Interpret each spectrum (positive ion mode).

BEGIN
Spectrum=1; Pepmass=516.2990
{86.0989, 20}
{126.0227, 83} <C2H8NO3S+>
{147.1176, 8} <C11H15+>
{159.1169, 14} <C12H15+>
{161.1334, 15} <C12H17+>
{175.1386, 11}
{185.1345, 17}
{199.1488, 9} <C15H19+>
{201.1651, 9}
{208.0623, 18}
{229.1579, 24} <C16H21O+>
{315.1497, 9}
{335.2350, 11}
{337.2510, 31}
{353.2471, 12} <C24H33O2+>
{355.2543, 15}
{462.2651, 75}
{463.2757, 13} <C26H41NO4S+•>
{464.2859, 16}
{478.2566, 15}
{480.2786, 100} <C26H42NO5S+ (2 H2O lost)>
{481.2781, 20}
{482.2860, 12}
{484.2526, 10}
{496.2702, 40}
{498.2873, 51} <C26H44NO6S+ (H2O lost)>
{502.2584, 11}
{514.2778, 47}
END
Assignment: Likely taurohyocholic acid, CC(CCC(=O)NCCS(=O)(=O)O)C1CCC2C3C(O)C(O)C4CC(O)CCC4(C)C3CCC12C or a close isomer (C26H45NO7S, [M+H]+). Estimated probability 0.76. tR 4.4 min.
Candidates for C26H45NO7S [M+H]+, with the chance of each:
  taurohyocholic acid, CC(CCC(=O)NCCS(=O)(=O)O)C1CCC2C3C(O)C(O)C4CC(O)CCC4(C)C3CCC12C (25%)
  CC(CCC(=O)NCCS(=O)(=O)O)C1CCC2C3CC(O)C4CC(O)CCC4(C)C3CC(O)C12C (5%)
  CC(CCC(=O)NCCS(=O)(=O)O)C1CCC2C3(O)CCC4CC(O)CCC4(C)C3CC(O)C12C (3%)
  none of these (67%)

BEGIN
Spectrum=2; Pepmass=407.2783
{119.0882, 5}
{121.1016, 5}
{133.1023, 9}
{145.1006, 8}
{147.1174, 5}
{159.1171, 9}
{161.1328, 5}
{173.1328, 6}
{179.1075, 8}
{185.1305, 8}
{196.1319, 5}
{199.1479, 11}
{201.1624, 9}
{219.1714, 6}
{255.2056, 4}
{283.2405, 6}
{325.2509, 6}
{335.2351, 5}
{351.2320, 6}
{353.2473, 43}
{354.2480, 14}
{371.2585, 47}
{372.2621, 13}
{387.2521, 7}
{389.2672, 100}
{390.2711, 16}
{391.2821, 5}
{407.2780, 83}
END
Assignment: The ion is C24H39O5+. tR 4.4 min.

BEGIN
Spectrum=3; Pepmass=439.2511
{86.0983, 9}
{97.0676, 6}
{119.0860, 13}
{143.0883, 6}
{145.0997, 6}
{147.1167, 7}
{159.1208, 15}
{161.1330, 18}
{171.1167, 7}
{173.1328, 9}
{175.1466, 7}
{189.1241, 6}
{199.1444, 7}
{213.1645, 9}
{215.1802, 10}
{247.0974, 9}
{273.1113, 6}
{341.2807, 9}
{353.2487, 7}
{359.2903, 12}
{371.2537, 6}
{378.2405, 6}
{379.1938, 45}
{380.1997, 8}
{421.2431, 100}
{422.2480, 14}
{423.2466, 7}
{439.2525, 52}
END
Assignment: Tentative composition C24H39O5S+. tR 4.4 min.

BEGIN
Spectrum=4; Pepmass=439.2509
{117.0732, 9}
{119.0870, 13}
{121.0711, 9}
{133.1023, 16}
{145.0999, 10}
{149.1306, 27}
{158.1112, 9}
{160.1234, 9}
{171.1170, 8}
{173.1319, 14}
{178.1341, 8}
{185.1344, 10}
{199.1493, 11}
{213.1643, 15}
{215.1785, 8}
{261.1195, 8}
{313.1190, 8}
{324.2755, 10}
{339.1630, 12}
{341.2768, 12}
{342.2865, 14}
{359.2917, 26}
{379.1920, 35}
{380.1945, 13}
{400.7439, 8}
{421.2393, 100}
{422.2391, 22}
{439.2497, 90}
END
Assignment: Tentative composition C24H39O5S+. tR 4.5 min.

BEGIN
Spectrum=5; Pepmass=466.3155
{76.0412, 7}
{145.1026, 6}
{147.1145, 5}
{159.1163, 5} <C12H15+>
{161.1304, 6}
{173.1304, 4}
{199.1468, 6}
{227.1470, 8}
{264.1553, 4}
{319.2418, 10} <C24H31+>
{337.2487, 15}
{338.2537, 4}
{355.2651, 8}
{412.2824, 43} <C23H40O6+•>
{413.2896, 12} <C23H41O6+ (C3H3N lost)>
{430.2448, 5}
{430.2947, 100} <C26H40NO4+ (2 H2O lost)>
{431.2983, 19}
{448.3091, 21}
{449.3033, 4}
{464.2794, 27}
{466.3131, 8} <C26H44NO6+ (precursor)>
END
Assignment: The ion is C26H44NO6+. This scan alone may not settle the call. Estimated probability 0.98. tR 4.5 min.

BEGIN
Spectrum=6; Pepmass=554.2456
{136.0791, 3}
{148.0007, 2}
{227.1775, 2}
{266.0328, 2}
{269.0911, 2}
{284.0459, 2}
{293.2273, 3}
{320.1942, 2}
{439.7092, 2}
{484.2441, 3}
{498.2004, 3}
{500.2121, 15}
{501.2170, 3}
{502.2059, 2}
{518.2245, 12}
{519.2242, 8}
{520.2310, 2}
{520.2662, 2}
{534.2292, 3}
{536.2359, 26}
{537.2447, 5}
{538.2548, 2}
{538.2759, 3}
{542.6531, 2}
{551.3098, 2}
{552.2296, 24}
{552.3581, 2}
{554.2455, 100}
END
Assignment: Mass differences fit H2O to 536.2359, 2 H2O to 518.2245. tR 4.5 min.

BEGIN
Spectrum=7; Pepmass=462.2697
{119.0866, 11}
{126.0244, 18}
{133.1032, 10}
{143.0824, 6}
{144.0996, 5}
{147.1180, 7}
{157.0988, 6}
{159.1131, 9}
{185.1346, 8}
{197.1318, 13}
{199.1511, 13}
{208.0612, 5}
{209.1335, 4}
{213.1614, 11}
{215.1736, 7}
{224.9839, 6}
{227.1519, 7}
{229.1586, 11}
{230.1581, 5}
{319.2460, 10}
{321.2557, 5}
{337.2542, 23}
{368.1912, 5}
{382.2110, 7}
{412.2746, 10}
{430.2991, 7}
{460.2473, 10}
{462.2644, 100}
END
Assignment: Small ions: 159.1131 C7H15N2O2+. tR 4.5 min.

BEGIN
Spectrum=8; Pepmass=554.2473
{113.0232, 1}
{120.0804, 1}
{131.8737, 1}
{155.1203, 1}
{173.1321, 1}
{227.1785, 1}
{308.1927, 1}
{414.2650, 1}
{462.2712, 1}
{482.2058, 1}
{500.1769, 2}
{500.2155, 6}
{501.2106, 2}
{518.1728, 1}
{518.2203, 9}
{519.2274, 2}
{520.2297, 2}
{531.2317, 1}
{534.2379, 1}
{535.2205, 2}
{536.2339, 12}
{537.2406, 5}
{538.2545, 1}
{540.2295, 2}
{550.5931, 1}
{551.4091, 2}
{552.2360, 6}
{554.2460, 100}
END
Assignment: Mass differences fit 3 H2O to 500.2155. Small ions: 173.1321 C13H17+, 120.0804 C8H10N+, 113.0232 C5H5O3+. tR 4.5 min.

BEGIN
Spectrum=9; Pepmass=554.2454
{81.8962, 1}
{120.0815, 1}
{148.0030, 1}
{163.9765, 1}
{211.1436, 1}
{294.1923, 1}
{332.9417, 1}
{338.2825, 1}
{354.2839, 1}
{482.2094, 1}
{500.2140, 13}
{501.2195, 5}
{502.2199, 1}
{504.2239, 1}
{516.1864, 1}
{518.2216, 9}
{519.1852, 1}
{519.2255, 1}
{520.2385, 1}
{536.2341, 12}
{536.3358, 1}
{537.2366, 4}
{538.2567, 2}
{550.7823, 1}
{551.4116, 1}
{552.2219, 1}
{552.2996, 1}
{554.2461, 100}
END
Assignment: Mass differences fit 3 H2O to 500.2140. Ranked ion formulas (unconfirmed): C23H40NO14+ 0.69. The first would be C23H39NO14 as [M+H]+. Assuming C23H40NO14+: fragment formulas: 536.2341 C23H38NO13+, 518.2216 C23H36NO12+, 500.2140 C23H34NO11+, 294.1923 C13H28NO6+, 120.0815 C8H10N+. tR 4.6 min.

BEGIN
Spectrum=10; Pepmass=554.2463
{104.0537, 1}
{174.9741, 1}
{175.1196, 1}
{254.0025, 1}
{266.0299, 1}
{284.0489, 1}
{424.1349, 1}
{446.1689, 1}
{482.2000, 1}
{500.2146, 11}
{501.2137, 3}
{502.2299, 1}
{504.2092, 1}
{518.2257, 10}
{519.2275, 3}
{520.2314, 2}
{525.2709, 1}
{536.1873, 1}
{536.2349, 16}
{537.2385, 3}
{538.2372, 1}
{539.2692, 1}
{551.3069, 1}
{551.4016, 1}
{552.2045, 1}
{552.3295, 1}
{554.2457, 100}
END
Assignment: Mass differences fit 2 H2O to 518.2257, 3 H2O to 500.2146. tR 4.6 min.

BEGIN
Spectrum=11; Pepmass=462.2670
{120.0815, 7} <C8H10N+>
{126.0229, 21} <C2H8NO3S+>
{133.1038, 7} <C7H17S+>
{145.1001, 6}
{157.1010, 5} <C12H13+>
{159.1144, 17}
{161.1326, 8} <C12H17+>
{171.1165, 6} <C13H15+>
{175.1514, 5} <C10H23S+>
{185.0992, 5} <C10H17OS+>
{185.1306, 11}
{194.1067, 5}
{199.1482, 5} <C15H19+>
{201.1638, 6} <C15H21+>
{208.0633, 16} <C7H14NO4S+>
{209.1349, 11}
{213.1616, 7}
{225.1654, 6}
{227.1449, 12}
{227.1805, 8} <C17H23+>
{267.1754, 5} <C19H23O+>
{319.2351, 9}
{337.2528, 34} <C24H33O+>
{412.2834, 12} <C26H38NO3+ (H2OS lost)>
{430.2967, 29} <C26H40NO4+ (S lost)>
{441.2470, 5}
{448.3007, 6}
{462.2652, 100} <C26H40NO4S+ (precursor)>
END
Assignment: Tentative composition C26H40NO4S+. Estimated probability 0.62. tR 4.6 min.

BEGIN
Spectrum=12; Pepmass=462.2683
{119.0866, 5} <C9H11+>
{126.0202, 15}
{133.1012, 5} <C10H13+>
{147.1120, 5}
{157.0852, 5} <C8H13O3+>
{157.1009, 11} <C12H13+>
{159.1188, 9}
{161.1295, 10}
{171.1168, 10} <C13H15+>
{175.1141, 8}
{183.1196, 5} <C11H19S+>
{187.1484, 5} <C14H19+>
{199.1475, 10} <C15H19+>
{208.0659, 16}
{209.1313, 6}
{211.1476, 5} <C16H19+>
{227.1425, 12} <C16H19O+>
{227.1785, 9}
{295.2357, 5}
{337.2523, 34} <C24H33O+>
{338.2646, 8}
{355.2613, 8}
{373.2712, 5}
{400.2889, 5}
{412.2897, 12}
{430.2959, 40} <C26H40NO4+ (S lost)>
{448.3074, 13}
{462.2683, 100} <C26H40NO4S+ (precursor)>
END
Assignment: Tentative composition C26H40NO4S+. This scan alone may not settle the call. Estimated probability 0.86. tR 4.6 min.

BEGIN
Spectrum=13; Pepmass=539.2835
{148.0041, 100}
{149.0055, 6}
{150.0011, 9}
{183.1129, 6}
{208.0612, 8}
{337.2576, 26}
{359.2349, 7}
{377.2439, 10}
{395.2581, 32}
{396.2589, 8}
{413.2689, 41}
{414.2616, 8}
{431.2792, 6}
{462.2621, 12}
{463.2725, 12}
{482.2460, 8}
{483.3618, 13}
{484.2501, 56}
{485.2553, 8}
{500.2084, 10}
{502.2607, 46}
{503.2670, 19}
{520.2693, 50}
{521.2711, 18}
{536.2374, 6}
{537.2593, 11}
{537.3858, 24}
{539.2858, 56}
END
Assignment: Likely Taurocholic acid, CC(CCC(=O)NCCS(=O)(=O)O)C1CCC2C3C(O)CC4CC(O)CCC4(C)C3CC(O)C12C or a close isomer (C26H45NO7S, [M+Na]+). Likely class: Steroids and steroid derivatives. The selected precursor is its M+1 isotope peak. Estimated probability 0.81. tR 4.6 min.

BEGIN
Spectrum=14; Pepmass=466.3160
{76.0410, 6}
{121.1016, 7} <C9H13+>
{135.1180, 6}
{145.1021, 9} <C11H13+>
{147.1170, 6} <C11H15+>
{158.0819, 9} <C7H12NO3+>
{159.1167, 9} <C12H15+>
{161.1320, 14} <C12H17+>
{171.1169, 7} <C13H15+>
{175.1461, 6}
{189.1263, 6}
{201.1591, 9}
{209.1332, 7} <C16H17+>
{225.1642, 6} <C17H21+>
{227.1790, 7} <C17H23+>
{319.2418, 9} <C24H31+>
{320.2447, 7} <C16H34NO5+>
{337.2525, 23} <C24H33O+>
{338.2541, 15} <C16H36NO6+>
{355.2626, 24} <C24H35O2+>
{356.2697, 9}
{373.2716, 7}
{412.2816, 48} <C23H40O6+•>
{413.2861, 12}
{430.2939, 100} <C26H40NO4+ (2 H2O lost)>
{431.2988, 20}
{448.3024, 24}
{464.2736, 16}
END
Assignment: [M+H]+ of C26H43NO6; a weak lead is glycohyocholic acid, CC(CCC(=O)NCC(=O)O)C1CCC2C3C(O)C(O)C4CC(O)CCC4(C)C3CCC12C or something close to it. Likely class: Steroids and steroid derivatives. Estimated probability 0.56. tR 4.6 min.

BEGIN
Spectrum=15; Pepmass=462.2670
{126.0221, 14} <C2H8NO3S+>
{135.1188, 6}
{147.1156, 6}
{149.1324, 7} <C11H17+>
{159.1102, 5}
{163.1118, 7} <C11H15O+>
{171.1112, 9}
{173.1287, 9}
{177.1263, 12}
{185.1332, 15} <C14H17+>
{199.1453, 10}
{208.0657, 9}
{211.1477, 6} <C16H19+>
{213.1678, 6} <C13H25S+>
{215.1780, 8}
{225.1646, 6} <C17H21+>
{227.1419, 23}
{229.1580, 7} <C16H21O+>
{253.1915, 6}
{310.2581, 6}
{319.2445, 8} <C21H35S+>
{335.2331, 6}
{337.2514, 45} <C24H33O+>
{355.2608, 20}
{412.2863, 13} <C26H38NO3+ (H2OS lost)>
{430.2953, 49} <C26H40NO4+ (S lost)>
{448.3062, 10}
{462.2664, 100} <C26H40NO4S+ (precursor)>
END
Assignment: Tentative composition C26H40NO4S+. Estimated probability 0.77. tR 4.6 min.

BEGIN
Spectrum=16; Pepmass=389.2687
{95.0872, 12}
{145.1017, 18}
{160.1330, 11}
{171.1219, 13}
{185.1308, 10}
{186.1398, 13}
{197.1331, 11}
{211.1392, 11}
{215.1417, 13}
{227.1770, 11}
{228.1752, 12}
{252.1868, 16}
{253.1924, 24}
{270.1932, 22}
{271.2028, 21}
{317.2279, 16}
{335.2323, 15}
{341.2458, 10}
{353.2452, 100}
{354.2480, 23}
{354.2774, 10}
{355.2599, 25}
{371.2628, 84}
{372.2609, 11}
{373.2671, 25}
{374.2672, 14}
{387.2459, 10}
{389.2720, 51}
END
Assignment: Small ions: 145.1017 C11H13+. tR 4.6 min.

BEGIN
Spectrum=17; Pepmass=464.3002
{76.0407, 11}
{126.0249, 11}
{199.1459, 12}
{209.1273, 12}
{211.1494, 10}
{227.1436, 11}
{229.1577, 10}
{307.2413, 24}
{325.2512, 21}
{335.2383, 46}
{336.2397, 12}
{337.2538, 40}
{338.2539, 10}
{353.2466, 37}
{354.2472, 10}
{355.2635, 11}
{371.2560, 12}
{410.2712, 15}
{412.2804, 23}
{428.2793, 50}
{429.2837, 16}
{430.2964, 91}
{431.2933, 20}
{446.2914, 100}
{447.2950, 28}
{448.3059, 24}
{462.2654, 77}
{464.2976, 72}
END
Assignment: Mass differences fit H2O to 446.2914, 2 H2O to 428.2793. tR 4.7 min.

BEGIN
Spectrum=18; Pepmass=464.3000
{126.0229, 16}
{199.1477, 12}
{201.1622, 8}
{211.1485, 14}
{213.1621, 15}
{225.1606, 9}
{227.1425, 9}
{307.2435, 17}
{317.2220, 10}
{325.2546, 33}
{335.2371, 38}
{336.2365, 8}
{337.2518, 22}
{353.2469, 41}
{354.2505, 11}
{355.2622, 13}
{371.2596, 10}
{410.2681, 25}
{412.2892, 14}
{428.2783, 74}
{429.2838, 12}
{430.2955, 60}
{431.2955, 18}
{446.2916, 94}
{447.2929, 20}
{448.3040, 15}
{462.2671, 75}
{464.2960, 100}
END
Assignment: Mass differences fit H2O to 446.2916, 3 H2O to 410.2681. tR 4.7 min.

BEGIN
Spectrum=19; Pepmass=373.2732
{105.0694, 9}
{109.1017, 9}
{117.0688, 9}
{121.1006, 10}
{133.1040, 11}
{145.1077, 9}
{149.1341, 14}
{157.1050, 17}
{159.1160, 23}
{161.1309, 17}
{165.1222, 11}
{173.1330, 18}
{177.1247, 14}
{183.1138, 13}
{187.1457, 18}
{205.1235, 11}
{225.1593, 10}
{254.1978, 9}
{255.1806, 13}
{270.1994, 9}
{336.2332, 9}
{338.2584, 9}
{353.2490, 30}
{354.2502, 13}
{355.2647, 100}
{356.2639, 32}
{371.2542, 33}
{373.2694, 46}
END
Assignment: The ion is C24H37O3+. tR 4.7 min.

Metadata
Species: Mus musculus
Acquired on: maXis
Preparation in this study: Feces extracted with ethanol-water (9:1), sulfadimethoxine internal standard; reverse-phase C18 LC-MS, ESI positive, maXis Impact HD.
Sample metadata: antibiotics: none; strain: C57Bl/6; health: SI, NASH, obese; time: 11 months; extract: ethanol-water (9:1); material: feces; treatment: high-fat diet; method: reverse phase C18, ESI positive, maXis Impact HD
Study: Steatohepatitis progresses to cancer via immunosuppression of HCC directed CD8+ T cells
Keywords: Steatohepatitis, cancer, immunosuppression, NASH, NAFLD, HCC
